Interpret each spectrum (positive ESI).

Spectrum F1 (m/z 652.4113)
117.0907  23
131.0703  59 C6H11O3+
133.0859  999 C6H13O3+ (piece *CCOCCOCCO)
175.0964  41 C8H15O4+
177.1120  205 C8H17O4+ (piece *CCOCCOCCOCCO)
221.1376  31
Best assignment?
[M+NH4]+ of C28H58O15, probably HO-PEG14-OH, OCCOCCOCCOCCOCCOCCOCCOCCOCCOCCOCCOCCOCCOCCO. Class: Organooxygen compounds. Confidence 0.82. Observed at 225 s.
Possible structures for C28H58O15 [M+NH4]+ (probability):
0.82 HO-PEG14-OH, OCCOCCOCCOCCOCCOCCOCCOCCOCCOCCOCCOCCOCCOCCO
0.18 not listed

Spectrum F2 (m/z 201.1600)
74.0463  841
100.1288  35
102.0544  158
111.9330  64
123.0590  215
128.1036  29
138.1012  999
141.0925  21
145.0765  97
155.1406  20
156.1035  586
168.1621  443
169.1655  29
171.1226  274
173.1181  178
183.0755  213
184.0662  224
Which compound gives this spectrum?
Tentative composition C10H21N2O2+. A better scan would help confirm this. Much of the strong signal is not assigned to this ion. Observed at 228 s.

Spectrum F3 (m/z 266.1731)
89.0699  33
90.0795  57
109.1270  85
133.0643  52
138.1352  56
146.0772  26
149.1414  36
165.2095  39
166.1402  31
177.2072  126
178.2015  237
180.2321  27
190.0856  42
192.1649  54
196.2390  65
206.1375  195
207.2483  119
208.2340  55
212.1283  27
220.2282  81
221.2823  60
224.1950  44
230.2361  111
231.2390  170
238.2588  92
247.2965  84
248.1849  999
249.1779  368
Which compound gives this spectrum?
Ion formula C13H25NNaO3+; adduct and structure open. This ion alone may not settle the call. Observed at 230 s.

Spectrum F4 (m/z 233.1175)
121.0286  42 C7H5O2+
149.0599  819 C9H9O2+
205.1224  999 C13H17O2+
233.1174  438 precursor
Best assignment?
Likely formula C14H16O3 ([M+H]+, ion C14H17O3+). Confidence 0.74. Observed at 231 s.

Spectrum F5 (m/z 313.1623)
95.0468  26
123.0417  183 C5H8NaO2+
137.0573  30
138.0652  117
181.0835  999 C8H14NaO3+
183.0627  397 C7H12NaO4+
195.0989  105 C9H16NaO3+
255.1202  124
283.1151  36
313.1623  621 precursor
Identity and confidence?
Likely formula C14H26O6 ([M+Na]+, ion C14H26NaO6+). Confidence 0.89. Observed at 237 s.

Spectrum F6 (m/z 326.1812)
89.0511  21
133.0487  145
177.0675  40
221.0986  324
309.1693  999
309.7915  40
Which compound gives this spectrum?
Ion formula C13H28NO8+; adduct and structure open. A better scan would help confirm this. Much of the strong signal is not assigned to this ion. Observed at 241 s.

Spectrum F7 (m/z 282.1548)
133.0496  497 C5H9O4+
133.0859  349 C6H13O3+
138.0930  21
139.0729  45
151.0725  61
177.0758  387 C7H13O5+
177.1121  347 C8H17O4+
209.1509  47
210.1552  55
221.1008  32
221.1508  244
222.1548  298
264.1257  32
264.1593  41
264.2107  31
265.1283  999 C11H21O7+
265.1658  33
267.1710  25
Which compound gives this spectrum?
Tentatively 1,3,6,9,12,15-hexaoxacycloheptadecan-2-one, O=C1OCCOCCOCCOCCOCCO1 (C11H20O7, [M+NH4]+). Confidence 0.67. Observed at 243 s.
Possible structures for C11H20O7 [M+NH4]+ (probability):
0.67 1,3,6,9,12,15-hexaoxacycloheptadecan-2-one, O=C1OCCOCCOCCOCCOCCO1
0.03 1,3,6,9,12,15-hexaoxacycloheptadecan-4-one, O=C1COCCOCCOCCOCCOCO1
0.30 not listed

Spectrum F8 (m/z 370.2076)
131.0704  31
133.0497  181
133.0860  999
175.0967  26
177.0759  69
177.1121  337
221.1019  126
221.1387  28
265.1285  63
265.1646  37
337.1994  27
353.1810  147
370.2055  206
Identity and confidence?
Neutral losses: NH3 to 353.1810. Candidate ion formulas, none certain: C15H32NO9+ (score 0.59, explains 85%). If right, neutral C15H28O9, [M+NH4]+. Assuming C15H32NO9+: fragment formulas: 353.1810 C15H29O9+, 265.1285 C11H21O7+, 221.1019 C9H17O6+, 177.1121 C8H17O4+, 177.0759 C7H13O5+, 133.0860 C6H13O3+, 133.0497 C5H9O4+. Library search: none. Observed at 249 s.

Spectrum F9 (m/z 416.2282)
123.1409  71
176.1624  21
202.1276  532
202.8785  20
216.1970  999 C12H26NO2+
241.1378  20
242.1966  26
255.2542  32
284.2384  79
298.2534  67
381.2938  28
398.3286  155
399.2907  78
Which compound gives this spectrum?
Likely formula C20H33NO8 ([M+H]+, ion C20H34NO8+). A better scan would help confirm this. Confidence 0.92. Observed at 252 s.
Possible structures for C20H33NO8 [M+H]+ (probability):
0.16 COC(=O)CCC(=O)OCCN1C(C)(C)CC(OC(=O)CCC(=O)O)CC1(C)C (in silico)
0.84 not listed

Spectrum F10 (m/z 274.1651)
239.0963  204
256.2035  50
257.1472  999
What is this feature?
Ion formula C13H24NO5+; adduct and structure open. A better scan would help confirm this. Much of the strong signal is not assigned to this ion. Observed at 256 s.

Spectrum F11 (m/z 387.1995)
95.0468  13
123.0417  103 C5H8NaO2+
125.0210  15
137.0573  72 C6H10NaO2+
138.0652  47
139.0731  36 C6H12NaO2+
165.0524  15 C7H10NaO3+
165.0885  17 C8H14NaO2+
179.1043  17 C9H16NaO2+
181.0836  230 C8H14NaO3+
183.0628  286 C7H12NaO4+
195.0991  337 C9H16NaO3+
197.0784  50 C8H14NaO4+
197.1148  20 C9H18NaO3+
207.0991  15
237.1102  13
237.1456  14
239.1258  48 C11H20NaO4+
253.1413  64
255.1204  371 C11H20NaO5+
255.1572  54 C12H24NaO4+
269.1721  12
295.1520  12
297.1314  15
313.1625  252
327.2140  25
357.1609  13
387.2000  999 precursor
What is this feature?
Likely formula C17H32O8 ([M+Na]+, ion C17H32NaO8+). Confidence 0.86. Observed at 259 s.

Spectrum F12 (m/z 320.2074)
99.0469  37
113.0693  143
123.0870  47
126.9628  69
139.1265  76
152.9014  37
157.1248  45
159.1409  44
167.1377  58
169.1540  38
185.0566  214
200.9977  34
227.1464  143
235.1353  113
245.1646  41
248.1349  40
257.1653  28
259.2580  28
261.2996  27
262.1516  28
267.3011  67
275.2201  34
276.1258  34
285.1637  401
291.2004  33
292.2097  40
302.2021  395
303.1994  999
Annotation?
Ion formula C15H30NO6+; adduct and structure open. A better scan would help confirm this. Much of the strong signal is not assigned to this ion. Observed at 261 s.

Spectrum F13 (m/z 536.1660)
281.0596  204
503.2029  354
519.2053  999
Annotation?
Likely siloxane background ion. A better scan would help confirm this. Confidence 0.93. Observed at 266 s.

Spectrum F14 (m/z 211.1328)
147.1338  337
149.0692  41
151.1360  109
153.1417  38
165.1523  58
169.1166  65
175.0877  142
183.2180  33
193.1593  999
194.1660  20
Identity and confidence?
Ion formula C12H19O3+; adduct and structure open. A better scan would help confirm this. Much of the strong signal is not assigned to this ion. Observed at 278 s.

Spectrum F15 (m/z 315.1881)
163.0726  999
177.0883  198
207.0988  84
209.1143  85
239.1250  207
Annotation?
Candidate ion formulas, none certain: C15H27N2O5+ (score 0.09, explains 100%). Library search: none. Observed at 278 s.

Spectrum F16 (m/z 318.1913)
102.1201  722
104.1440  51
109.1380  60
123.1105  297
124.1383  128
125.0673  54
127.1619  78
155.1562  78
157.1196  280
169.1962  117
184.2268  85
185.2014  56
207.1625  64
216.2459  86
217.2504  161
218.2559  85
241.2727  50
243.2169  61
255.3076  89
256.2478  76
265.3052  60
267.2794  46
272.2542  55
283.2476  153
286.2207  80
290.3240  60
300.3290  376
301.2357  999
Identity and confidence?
By mass alone: 155.1562 C9H19N2+. No confident formula. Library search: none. Observed at 284 s.

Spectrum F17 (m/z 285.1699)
121.1214  43
123.1029  106
138.1630  79
153.1053  38
156.0924  54
167.0508  79
179.1603  68
183.1535  64
185.1578  48
195.1789  71
197.0606  113
209.0985  39
211.0528  84
221.1496  96
223.1168  48
225.0853  111
227.1394  80
229.1589  36
231.0805  37
239.2174  376
243.1022  51
249.1161  88
253.2646  166
266.2401  77
267.1589  999 C15H23O4+
268.2062  83
270.2778  42
285.1724  107 precursor
Best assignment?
Likely Dihydroartemisinin, CC1CCC2C(C)C(O)OC3OC4(C)CCC1C32OO4 or a close isomer (C15H24O5, [M+H]+). A better scan would help confirm this. Confidence 0.76. Observed at 286 s.
Possible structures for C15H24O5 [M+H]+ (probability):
0.42 Dihydroartemisinin, CC1CCC2C(C)C(O)OC3OC4(C)CCC1C32OO4
0.11 CC1CCC2C(CO)COC3OC4(C)CCC1C32OO4
0.07 CC1CCC2C(C)C(O)OC3OCC4(C)CC1C32OO4
0.40 not listed

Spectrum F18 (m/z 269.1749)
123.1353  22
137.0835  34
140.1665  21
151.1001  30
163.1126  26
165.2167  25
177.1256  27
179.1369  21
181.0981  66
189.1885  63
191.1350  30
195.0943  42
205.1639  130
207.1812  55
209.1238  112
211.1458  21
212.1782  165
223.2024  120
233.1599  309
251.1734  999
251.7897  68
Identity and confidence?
Ion formula C15H25O4+; adduct and structure open. A better scan would help confirm this. Much of the strong signal is not assigned to this ion. Observed at 287 s.

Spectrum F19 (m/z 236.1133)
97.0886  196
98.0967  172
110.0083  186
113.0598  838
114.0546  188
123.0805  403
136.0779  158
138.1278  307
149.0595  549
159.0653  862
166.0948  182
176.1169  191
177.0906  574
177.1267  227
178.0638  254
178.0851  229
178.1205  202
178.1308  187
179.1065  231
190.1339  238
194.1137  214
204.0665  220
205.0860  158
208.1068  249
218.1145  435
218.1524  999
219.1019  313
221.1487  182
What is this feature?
Tentative composition C9H18NO6+. A better scan would help confirm this. Observed at 293 s.

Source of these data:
Source: Homo sapiens
MS platform: LTQ Orbitrap Velos
Time: 48 h
Material: primary lung fibroblasts
Treatment: mock infection (control)
Method: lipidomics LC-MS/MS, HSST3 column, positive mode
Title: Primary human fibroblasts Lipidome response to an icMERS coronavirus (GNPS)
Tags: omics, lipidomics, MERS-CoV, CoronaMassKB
